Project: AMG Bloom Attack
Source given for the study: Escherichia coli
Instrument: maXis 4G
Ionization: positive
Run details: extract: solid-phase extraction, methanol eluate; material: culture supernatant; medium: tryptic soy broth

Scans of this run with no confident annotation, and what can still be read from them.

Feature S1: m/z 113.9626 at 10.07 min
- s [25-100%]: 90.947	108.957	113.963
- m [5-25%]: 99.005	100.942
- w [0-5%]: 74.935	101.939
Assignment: Likely inorganic or metal-containing ion.

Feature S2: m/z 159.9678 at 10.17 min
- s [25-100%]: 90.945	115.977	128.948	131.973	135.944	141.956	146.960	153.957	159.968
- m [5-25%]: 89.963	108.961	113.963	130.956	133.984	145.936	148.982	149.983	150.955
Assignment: Likely inorganic or metal-containing ion.

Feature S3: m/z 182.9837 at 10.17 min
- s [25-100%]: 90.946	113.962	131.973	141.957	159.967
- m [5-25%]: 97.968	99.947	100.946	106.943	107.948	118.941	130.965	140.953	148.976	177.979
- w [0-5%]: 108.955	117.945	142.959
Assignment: Likely inorganic or metal-containing ion.

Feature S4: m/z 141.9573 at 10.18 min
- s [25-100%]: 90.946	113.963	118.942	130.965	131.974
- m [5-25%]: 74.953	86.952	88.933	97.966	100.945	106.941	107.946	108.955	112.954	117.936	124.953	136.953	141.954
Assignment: Likely inorganic or metal-containing ion.

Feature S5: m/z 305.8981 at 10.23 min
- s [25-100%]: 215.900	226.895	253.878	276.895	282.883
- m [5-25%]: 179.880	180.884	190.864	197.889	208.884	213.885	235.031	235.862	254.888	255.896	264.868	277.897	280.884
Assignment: Likely inorganic or metal-containing ion.

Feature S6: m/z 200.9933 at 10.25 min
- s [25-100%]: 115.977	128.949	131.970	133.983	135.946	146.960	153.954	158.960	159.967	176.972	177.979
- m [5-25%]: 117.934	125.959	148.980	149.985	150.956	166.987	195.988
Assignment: Likely inorganic or metal-containing ion.

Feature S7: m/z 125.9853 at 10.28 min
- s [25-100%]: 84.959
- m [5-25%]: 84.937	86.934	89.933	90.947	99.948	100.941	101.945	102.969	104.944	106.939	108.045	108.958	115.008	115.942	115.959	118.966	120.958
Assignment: Likely inorganic or metal-containing ion. A better scan would help confirm this.

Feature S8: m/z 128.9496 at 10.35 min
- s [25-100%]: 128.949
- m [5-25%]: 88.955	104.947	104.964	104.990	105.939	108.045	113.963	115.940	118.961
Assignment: Tentative composition C2H3Cl2O2+. A better scan would help confirm this.

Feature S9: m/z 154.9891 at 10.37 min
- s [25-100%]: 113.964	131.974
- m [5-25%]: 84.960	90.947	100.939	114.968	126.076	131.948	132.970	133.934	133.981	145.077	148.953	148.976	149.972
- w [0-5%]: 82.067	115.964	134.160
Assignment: Likely inorganic or metal-containing ion. A better scan would help confirm this.

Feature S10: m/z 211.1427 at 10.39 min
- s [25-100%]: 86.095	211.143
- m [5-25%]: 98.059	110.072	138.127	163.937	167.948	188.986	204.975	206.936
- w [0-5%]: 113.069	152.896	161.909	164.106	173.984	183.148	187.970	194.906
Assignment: Tentative composition C11H19N2O2+. A better scan would help confirm this.

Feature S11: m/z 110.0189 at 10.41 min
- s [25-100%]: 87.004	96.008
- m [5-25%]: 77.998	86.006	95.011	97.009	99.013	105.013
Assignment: Probably not a sample metabolite as such: magnesium adduct ion, MgC2H7O2Na+.

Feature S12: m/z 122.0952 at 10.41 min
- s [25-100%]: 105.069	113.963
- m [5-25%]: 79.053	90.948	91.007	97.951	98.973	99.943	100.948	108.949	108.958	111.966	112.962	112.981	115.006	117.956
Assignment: Composition C8H12N+; not identified further. Much of the strong signal is not assigned to this ion.

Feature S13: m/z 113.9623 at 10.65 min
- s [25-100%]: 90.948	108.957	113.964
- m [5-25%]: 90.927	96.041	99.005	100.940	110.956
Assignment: Probably not a sample metabolite as such: iron adduct ion, FeC2H4NO+. A better scan would help confirm this.

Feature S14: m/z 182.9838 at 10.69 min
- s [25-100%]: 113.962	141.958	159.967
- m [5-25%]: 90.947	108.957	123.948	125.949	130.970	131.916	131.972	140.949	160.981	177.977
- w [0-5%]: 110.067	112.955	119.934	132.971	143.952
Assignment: Likely inorganic or metal-containing ion. A better scan would help confirm this.

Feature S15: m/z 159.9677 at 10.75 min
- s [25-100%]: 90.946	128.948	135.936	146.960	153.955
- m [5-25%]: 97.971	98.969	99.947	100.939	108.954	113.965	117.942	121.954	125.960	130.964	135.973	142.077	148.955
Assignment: Likely inorganic or metal-containing ion. A better scan would help confirm this.
